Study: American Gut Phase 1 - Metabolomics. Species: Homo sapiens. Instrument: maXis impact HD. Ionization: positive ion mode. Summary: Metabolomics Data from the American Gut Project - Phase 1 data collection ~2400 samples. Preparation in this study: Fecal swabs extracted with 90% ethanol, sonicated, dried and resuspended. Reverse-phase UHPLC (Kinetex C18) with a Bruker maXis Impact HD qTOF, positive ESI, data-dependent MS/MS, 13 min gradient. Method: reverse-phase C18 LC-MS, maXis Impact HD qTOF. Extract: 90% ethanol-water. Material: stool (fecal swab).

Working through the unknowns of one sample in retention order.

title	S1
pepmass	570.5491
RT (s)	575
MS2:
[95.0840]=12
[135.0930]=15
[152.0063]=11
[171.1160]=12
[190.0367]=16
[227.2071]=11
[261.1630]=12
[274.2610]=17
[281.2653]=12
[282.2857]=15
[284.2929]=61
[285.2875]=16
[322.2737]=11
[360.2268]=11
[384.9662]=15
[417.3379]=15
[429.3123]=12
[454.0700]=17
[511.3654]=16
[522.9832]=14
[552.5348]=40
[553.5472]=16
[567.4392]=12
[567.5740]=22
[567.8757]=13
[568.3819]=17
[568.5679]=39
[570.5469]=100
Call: Tentative composition C35H72NO4+. This scan alone may not settle the call.

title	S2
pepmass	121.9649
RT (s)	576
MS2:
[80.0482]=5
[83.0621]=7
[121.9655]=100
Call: Reads as inorganic or metal-containing ion. This scan alone may not settle the call.

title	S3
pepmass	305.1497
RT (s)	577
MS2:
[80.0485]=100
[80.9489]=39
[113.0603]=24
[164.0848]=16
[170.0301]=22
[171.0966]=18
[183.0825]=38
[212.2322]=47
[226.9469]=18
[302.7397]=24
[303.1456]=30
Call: Fragments with one fitting formula: 113.0603 C6H9O2+, 80.0485 C5H6N+. Formula: undetermined. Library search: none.
